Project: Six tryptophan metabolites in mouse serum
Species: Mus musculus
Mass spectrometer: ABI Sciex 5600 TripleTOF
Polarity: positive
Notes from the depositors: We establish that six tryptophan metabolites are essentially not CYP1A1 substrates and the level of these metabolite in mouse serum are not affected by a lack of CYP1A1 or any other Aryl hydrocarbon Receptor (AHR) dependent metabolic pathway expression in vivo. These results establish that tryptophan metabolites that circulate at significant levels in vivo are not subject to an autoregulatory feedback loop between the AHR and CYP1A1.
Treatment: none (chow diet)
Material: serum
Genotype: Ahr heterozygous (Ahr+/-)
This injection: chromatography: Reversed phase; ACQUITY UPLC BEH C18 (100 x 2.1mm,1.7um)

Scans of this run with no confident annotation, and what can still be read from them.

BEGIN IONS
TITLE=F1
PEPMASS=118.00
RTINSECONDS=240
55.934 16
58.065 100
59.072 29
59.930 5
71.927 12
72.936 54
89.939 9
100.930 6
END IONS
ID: Likely inorganic or metal-containing ion. Estimated probability 0.80.

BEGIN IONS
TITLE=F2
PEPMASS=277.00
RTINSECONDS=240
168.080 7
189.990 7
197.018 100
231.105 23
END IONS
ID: Likely inorganic or metal-containing ion. A better scan would help confirm this. Estimated probability 0.78.

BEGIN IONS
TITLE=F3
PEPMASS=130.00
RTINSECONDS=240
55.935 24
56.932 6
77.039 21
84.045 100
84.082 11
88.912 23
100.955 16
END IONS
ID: Likely inorganic or metal-containing ion. Estimated probability 0.80.

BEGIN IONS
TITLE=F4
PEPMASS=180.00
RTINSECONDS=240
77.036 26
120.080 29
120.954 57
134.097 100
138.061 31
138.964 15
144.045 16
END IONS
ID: Likely inorganic or metal-containing ion. A better scan would help confirm this. Estimated probability 0.78.

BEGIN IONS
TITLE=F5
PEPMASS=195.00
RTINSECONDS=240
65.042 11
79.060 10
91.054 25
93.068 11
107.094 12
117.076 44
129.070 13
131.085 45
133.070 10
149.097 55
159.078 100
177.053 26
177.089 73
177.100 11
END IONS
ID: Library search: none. No formula scored well.

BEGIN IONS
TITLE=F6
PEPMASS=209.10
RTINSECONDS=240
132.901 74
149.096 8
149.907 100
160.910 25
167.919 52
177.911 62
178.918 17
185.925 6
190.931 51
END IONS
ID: Likely inorganic or metal-containing ion. Estimated probability 0.80. The spectrum may be mixed.

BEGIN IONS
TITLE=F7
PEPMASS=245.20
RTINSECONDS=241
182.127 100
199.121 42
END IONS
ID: Likely inorganic or metal-containing ion. A better scan would help confirm this. Estimated probability 0.78.

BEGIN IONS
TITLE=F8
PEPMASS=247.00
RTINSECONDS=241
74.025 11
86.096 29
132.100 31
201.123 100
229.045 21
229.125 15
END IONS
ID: Likely inorganic or metal-containing ion. A better scan would help confirm this. Estimated probability 0.78.
